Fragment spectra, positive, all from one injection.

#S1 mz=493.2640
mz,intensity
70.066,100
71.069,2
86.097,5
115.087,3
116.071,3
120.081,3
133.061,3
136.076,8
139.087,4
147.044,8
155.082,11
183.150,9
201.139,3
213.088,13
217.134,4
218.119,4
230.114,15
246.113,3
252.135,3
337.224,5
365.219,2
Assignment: By mass alone: 155.082 C7H11N2O2+, 136.076 C8H10NO+. Retention 9.6 min.

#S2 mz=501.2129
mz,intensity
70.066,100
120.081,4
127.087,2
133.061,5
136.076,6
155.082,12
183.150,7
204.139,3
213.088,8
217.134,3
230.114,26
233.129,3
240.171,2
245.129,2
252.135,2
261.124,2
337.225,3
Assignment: By mass alone: 155.082 C7H11N2O2+, 136.076 C8H10NO+. Retention 9.6 min.

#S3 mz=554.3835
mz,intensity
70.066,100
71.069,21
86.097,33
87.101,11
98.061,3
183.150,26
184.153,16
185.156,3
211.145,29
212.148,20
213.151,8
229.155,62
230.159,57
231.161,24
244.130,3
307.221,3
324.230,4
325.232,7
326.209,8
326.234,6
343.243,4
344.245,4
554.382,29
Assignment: Ion C28H50N5O6+, likely [M+H]+ of C28H49N5O6; structure open. The selected precursor is its M+2 isotope peak. (p = 0.89). Retention 9.6 min.

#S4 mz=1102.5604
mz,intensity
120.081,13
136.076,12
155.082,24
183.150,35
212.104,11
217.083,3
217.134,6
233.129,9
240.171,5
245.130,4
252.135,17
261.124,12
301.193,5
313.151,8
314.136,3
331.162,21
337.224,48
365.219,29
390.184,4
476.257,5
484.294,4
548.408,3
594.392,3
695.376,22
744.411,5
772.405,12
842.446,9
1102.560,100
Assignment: By mass alone: 155.082 C7H11N2O2+, 136.076 C8H10NO+, 120.081 C8H10N+. Possible markers: 136.076 (tyrosine immonium), 120.081 (phenylalanine immonium). Retention 9.6 min.

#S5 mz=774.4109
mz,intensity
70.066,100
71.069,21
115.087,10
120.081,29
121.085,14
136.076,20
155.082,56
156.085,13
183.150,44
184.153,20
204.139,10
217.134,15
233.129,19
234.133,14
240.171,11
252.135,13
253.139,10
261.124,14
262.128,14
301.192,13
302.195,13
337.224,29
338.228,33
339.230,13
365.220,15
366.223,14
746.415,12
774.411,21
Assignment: Precursor loses CO to 746.415. By mass alone: 155.082 C7H11N2O2+, 136.076 C8H10NO+, 120.081 C8H10N+, 115.087 C5H11N2O+. Possible markers: 136.076 (tyrosine immonium), 120.081 (phenylalanine immonium). Retention 9.7 min.

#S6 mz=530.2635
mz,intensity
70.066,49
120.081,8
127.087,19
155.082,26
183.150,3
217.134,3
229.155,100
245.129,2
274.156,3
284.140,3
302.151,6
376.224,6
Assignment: By mass alone: 155.082 C7H11N2O2+, 127.087 C6H11N2O+, 120.081 C8H10N+. Retention 9.7 min.

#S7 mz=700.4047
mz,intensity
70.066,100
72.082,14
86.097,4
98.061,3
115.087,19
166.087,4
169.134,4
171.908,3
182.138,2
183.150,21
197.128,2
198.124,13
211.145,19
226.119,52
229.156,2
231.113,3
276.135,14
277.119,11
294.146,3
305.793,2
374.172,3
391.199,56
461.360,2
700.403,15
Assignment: Ion C35H54N7O8+, likely [M+H]+ of C35H53N7O8; structure open. (p = 0.82). Retention 9.7 min.
Peaks: 70.066 C4H8N+; 72.082 C4H10N+; 86.097 C5H12N+; 115.087 C5H11N2O+; 183.150 C10H19N2O+; 198.124 C9H16N3O2+; 211.145 C11H19N2O2+; 226.119 C10H16N3O3+; 276.135 C14H18N3O3+; 277.119 C14H17N2O4+; 391.199 C19H27N4O5+; 700.403 C35H54N7O8+ (precursor)

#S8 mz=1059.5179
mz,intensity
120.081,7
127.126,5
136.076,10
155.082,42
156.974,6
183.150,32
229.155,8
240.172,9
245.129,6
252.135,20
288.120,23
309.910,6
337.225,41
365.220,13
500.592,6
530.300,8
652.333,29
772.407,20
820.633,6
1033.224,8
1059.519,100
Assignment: By mass alone: 155.082 C7H11N2O2+, 136.076 C8H10NO+, 120.081 C8H10N+. Possible markers: 136.076 (tyrosine immonium), 120.081 (phenylalanine immonium). Retention 9.7 min.

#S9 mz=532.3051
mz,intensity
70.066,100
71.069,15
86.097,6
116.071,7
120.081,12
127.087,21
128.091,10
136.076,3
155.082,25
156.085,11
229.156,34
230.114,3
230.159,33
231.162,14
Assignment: By mass alone: 155.082 C7H11N2O2+, 127.087 C6H11N2O+, 120.081 C8H10N+, 116.071 C5H10NO2+, 86.097 C5H12N+. Retention 9.7 min.

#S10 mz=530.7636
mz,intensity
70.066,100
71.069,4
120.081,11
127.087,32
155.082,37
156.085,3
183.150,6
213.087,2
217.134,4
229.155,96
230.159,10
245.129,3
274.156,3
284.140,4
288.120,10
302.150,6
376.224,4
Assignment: By mass alone: 155.082 C7H11N2O2+, 127.087 C6H11N2O+, 120.081 C8H10N+. Retention 9.7 min.

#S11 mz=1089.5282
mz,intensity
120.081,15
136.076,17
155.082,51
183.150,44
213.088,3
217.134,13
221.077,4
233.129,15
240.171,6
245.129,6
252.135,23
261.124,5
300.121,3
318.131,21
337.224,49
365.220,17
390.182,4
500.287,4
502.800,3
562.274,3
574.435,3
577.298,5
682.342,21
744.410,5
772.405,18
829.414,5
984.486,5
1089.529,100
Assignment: By mass alone: 155.082 C7H11N2O2+, 136.076 C8H10NO+, 120.081 C8H10N+. Possible markers: 136.076 (tyrosine immonium), 120.081 (phenylalanine immonium). Retention 9.7 min.

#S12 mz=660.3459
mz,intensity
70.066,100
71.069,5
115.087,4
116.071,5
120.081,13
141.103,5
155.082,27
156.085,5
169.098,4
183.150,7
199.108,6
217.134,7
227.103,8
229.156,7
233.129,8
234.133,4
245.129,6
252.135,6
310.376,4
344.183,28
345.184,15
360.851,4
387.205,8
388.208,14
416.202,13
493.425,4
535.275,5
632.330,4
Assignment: Ion C32H47N6O9+, likely [M+H]+ of C32H46N6O9; structure open. The selected precursor is its M+1 isotope peak. (p = 0.84). Retention 9.7 min.

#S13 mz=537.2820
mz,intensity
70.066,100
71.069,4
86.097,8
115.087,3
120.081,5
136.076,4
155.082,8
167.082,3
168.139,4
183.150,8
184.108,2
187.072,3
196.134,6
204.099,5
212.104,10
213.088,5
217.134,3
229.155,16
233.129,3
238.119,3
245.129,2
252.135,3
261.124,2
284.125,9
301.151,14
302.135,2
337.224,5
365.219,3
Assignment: By mass alone: 155.082 C7H11N2O2+, 120.081 C8H10N+, 86.097 C5H12N+. Retention 9.8 min.

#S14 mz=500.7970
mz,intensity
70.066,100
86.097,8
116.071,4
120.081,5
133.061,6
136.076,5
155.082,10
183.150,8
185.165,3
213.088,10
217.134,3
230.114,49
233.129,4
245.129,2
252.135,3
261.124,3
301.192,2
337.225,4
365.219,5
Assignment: By mass alone: 155.082 C7H11N2O2+, 136.076 C8H10NO+, 86.097 C5H12N+. Retention 9.8 min.

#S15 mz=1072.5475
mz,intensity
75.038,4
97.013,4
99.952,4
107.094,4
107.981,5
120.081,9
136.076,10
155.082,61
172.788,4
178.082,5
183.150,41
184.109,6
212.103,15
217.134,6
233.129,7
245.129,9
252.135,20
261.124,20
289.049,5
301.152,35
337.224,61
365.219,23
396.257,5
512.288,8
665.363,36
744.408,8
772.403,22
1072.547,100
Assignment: By mass alone: 155.082 C7H11N2O2+, 136.076 C8H10NO+, 120.081 C8H10N+. Possible markers: 136.076 (tyrosine immonium), 120.081 (phenylalanine immonium). Retention 9.8 min.

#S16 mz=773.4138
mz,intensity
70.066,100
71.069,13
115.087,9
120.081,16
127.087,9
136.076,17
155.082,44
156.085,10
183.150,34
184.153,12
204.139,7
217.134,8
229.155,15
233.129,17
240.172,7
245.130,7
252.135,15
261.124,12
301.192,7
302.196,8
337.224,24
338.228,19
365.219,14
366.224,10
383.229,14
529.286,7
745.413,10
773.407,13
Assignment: By mass alone: 155.082 C7H11N2O2+, 136.076 C8H10NO+, 127.087 C6H11N2O+, 120.081 C8H10N+, 115.087 C5H11N2O+. Possible markers: 136.076 (tyrosine immonium), 120.081 (phenylalanine immonium). Retention 9.8 min.

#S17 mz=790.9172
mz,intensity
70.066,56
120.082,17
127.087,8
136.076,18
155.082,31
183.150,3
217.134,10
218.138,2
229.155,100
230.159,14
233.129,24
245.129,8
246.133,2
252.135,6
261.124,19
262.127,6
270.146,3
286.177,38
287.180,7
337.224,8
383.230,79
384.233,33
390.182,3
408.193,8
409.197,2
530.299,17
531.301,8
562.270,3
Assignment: By mass alone: 155.082 C7H11N2O2+, 136.076 C8H10NO+, 127.087 C6H11N2O+, 120.082 C8H10N+. Possible markers: 136.076 (tyrosine immonium), 120.082 (phenylalanine immonium). Retention 9.8 min.

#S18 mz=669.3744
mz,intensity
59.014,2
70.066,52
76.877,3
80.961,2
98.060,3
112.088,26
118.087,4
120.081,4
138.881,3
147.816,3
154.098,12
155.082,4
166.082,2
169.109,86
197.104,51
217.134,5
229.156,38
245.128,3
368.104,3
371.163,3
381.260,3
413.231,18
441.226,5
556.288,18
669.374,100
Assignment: By mass alone: 169.109 C7H13N4O+, 154.098 C7H12N3O+, 112.088 C5H10N3+. Retention 9.9 min.

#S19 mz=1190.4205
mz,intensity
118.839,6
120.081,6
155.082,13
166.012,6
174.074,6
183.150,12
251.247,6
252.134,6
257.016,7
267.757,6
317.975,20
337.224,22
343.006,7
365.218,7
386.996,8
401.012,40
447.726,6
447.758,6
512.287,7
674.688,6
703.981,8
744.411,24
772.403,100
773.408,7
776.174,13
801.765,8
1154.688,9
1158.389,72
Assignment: By mass alone: 155.082 C7H11N2O2+, 120.081 C8H10N+. Retention 9.9 min.

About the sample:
Source: Pseudomonas putida
Instrument: Q Exactive
Study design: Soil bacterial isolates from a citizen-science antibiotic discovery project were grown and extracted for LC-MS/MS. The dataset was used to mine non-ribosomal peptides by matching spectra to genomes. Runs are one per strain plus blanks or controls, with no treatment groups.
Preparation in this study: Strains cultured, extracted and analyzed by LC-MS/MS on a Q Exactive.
Strain: NA-1
Title: Tiny Earth JGI strains Batch 1
